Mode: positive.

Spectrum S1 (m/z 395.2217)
dominant, above 30% of base peak: 43.0171 [C2H3O+]; 119.0849 [C9H11+]; 183.1159 [C14H15+]; 207.1163 [C16H15+]; 221.1331; 234.1037 [C17H14O+•]; 249.1263 [C18H17O+]; 255.1361
intermediate, 10-30%: 93.0704 [C7H9+]; 173.0952 [C12H13O+]; 193.1009 [C15H13+]; 194.1096 [C15H14+•]; 205.1009 [C16H13+]; 208.1241 [C16H16+•]; 219.0806 [C16H11O+]; 220.1236 [C17H16+•]; 225.1273 [C16H17O+]; 231.1165 [C18H15+]; 233.0964 [C17H13O+]; 247.1496; 248.1180; 252.1136 [C17H16O2+•]
Assignment: Tentative composition C25H31O4+. This scan alone may not settle the call. Confidence 0.76. RT 594 s.

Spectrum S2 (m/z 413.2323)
dominant, above 30% of base peak: 167.0704 [C9H11O3+]; 183.1169 [C14H15+]; 225.1276 [C16H17O+]; 241.1583 [C17H21O+]; 249.1272 [C18H17O+]; 257.1537 [C17H21O2+]; 309.1487 [C20H21O3+]
intermediate, 10-30%: 201.1270 [C14H17O+]; 207.1167 [C16H15+]; 209.1327 [C16H17+]; 217.1225 [C14H17O2+]; 221.1329 [C17H17+]; 223.1480 [C17H19+]; 235.1483 [C18H19+]; 245.1532 [C16H21O2+]; 255.1384 [C17H19O2+]; 263.1434 [C19H19O+]; 267.1383 [C18H19O2+]; 273.1494; 277.1582 [C20H21O+]; 291.1382; 293.1895 [C21H25O+]
Assignment: Ion C25H33O5+, likely [M+H]+ of C25H32O5; structure open. Confidence 0.79. RT 595 s.

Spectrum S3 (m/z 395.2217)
dominant, above 30% of base peak: 217.1223 [C14H17O2+]; 221.1338; 225.1259; 249.1271 [C18H17O+]; 255.1375 [C17H19O2+]; 257.1533 [C17H21O2+]; 263.1426 [C19H19O+]; 273.1268; 291.1387; 309.1487 [C20H21O3+ (C5H10O lost)]; 331.2060 [C24H27O+ (CH2O2 + H2O lost)]
intermediate, 10-30%: 157.1003 [C12H13+]; 161.0959 [C11H13O+]; 173.0957 [C12H13O+]; 189.1271 [C13H17O+]; 213.1269 [C15H17O+]; 215.1421 [C15H19O+]; 227.1429 [C16H19O+]; 234.1039 [C17H14O+•]; 275.1792 [C21H23+]; 313.1938 [C24H25+ (CH6O4 lost)]; 359.1993 [C25H27O2+ (2 H2O lost)]
Assignment: The ion is C25H31O4+. Confidence 0.99. RT 595 s.
Structure candidates for C25H30O4 [M+H]+, most likely first: 46% Curvulaide A, CC(=O)Cc1c(C)cc2c(c1C=C(C)C=C(C)C=CC(=O)O)C(C)C(=O)C(C)C2 | 54% something else

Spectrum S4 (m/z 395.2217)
dominant, above 30% of base peak: 43.0174 [C2H3O+]; 91.0543 [C7H7+]; 105.0698 [C8H9+]; 143.0862 [C11H11+]; 171.1172 [C13H15+]; 183.1171 [C14H15+]; 205.1006 [C16H13+]; 206.1089 [C16H14+•]; 207.1171 [C16H15+]; 221.1319 [C17H17+]; 233.0958 [C17H13O+]; 234.1040 [C17H14O+•]; 245.1318 [C19H17+]; 249.1267 [C18H17O+]; 255.1379 [C17H19O2+]; 273.1264
intermediate, 10-30%: 119.0850 [C9H11+]; 157.1004 [C12H13+]; 193.1014 [C15H13+]; 220.1235 [C17H16+•]; 248.1185 [C18H16O+•]; 258.1050
Assignment: Tentative composition C25H31O4+. This scan alone may not settle the call. Confidence 0.78. RT 595 s.

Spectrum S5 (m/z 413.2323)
dominant, above 30% of base peak: 167.0704 [C9H11O3+]; 183.1171 [C14H15+]; 221.1327 [C17H17+]; 225.1273 [C16H17O+]; 241.1586 [C17H21O+]; 249.1273 [C18H17O+]; 257.1537 [C17H21O2+]; 309.1487 [C20H21O3+]
intermediate, 10-30%: 149.0594 [C9H9O2+]; 201.1269 [C14H17O+]; 207.1167 [C16H15+]; 209.0962 [C15H13O+]; 209.1329 [C16H17+]; 217.1224 [C14H17O2+]; 223.1482 [C17H19+]; 235.1477 [C18H19+]; 245.1539 [C16H21O2+]; 263.1435 [C19H19O+]; 267.1385 [C18H19O2+]; 277.1597; 291.1380; 293.1900 [C21H25O+]
Assignment: Ion C25H33O5+, likely [M+H]+ of C25H32O5; structure open. Confidence 0.79. RT 596 s.

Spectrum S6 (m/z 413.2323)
dominant, above 30% of base peak: 43.0173 [C2H3O+]; 172.0886 [C12H12O+•]; 183.1171 [C14H15+]; 207.1170 [C16H15+]; 221.1324 [C17H17+]; 257.1535 [C17H21O2+]
intermediate, 10-30%: 93.0702 [C7H9+]; 119.0852 [C9H11+]; 121.0648 [C8H9O+]; 143.0854 [C11H11+]; 157.1006 [C12H13+]; 169.1014 [C13H13+]; 171.1167 [C13H15+]; 193.1017 [C15H13+]; 195.1166 [C15H15+]; 197.1326 [C15H17+]; 206.1090 [C16H14+•]; 209.0961 [C15H13O+]; 220.1243 [C17H16+•]; 225.1268 [C16H17O+]; 234.1043 [C17H14O+•]; 249.1272 [C18H17O+]
Assignment: Tentative composition C25H33O5+. Confidence 0.53. RT 596 s.

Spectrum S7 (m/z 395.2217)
dominant, above 30% of base peak: 43.0172 [C2H3O+]; 119.0847 [C9H11+]; 206.1081 [C16H14+•]; 220.1239 [C17H16+•]; 221.1328 [C17H17+]; 233.0957 [C17H13O+]; 234.1036 [C17H14O+•]; 249.1266 [C18H17O+]; 273.1282
intermediate, 10-30%: 133.1016 [C10H13+]; 143.0860 [C11H11+]; 157.1011 [C12H13+]; 173.0960 [C12H13O+]; 193.1006 [C15H13+]; 207.1161 [C16H15+]; 230.1085 [C18H14+•]; 232.1247 [C18H16+•]; 255.1374 [C17H19O2+]; 261.1658; 263.1441; 273.1602; 277.1584 [C20H21O+]
Assignment: Tentative composition C25H31O4+. This scan alone may not settle the call. Confidence 0.78. RT 596 s.

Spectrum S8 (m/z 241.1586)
dominant, above 30% of base peak: 157.1012 [C12H13+ (C5H8O lost)]; 169.1015 [C13H13+ (C4H8O lost)]; 171.1157 [C13H15+ (C4H6O lost)]; 183.1166 [C14H15+ (C3H6O lost)]; 185.1335; 241.1573 [C17H21O+ precursor]
intermediate, 10-30%: 55.0540 [C4H7+]; 142.0761; 143.0858 [C11H11+ (C6H10O lost)]; 181.1025; 193.1004 [C15H13+ (C2H8O lost)]; 199.1106 [C14H15O+ (C3H6 lost)]; 211.1082; 213.1638 [C16H21+ (CO lost)]
minor, below 10%: 69.0332 [C4H5O+]; 72.0811; 100.1128; 145.1034; 155.0864; 158.1051; 172.1210; 211.1501
Assignment: Tentative composition C17H21O+. Confidence 0.83. RT 597 s.

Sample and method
Source: Aspergillus section Flavi
Instrument: Agilent Quadrupole Time-of-Flight LC/MS
Study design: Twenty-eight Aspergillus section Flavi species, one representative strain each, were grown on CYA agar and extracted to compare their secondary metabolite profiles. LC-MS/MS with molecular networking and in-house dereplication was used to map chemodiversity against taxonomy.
Time: 7 days
Extract: isopropanol:ethyl acetate (1:3) with 1% formic acid
Medium: Czapek yeast agar (CYA)
Material: agar culture plugs
Project: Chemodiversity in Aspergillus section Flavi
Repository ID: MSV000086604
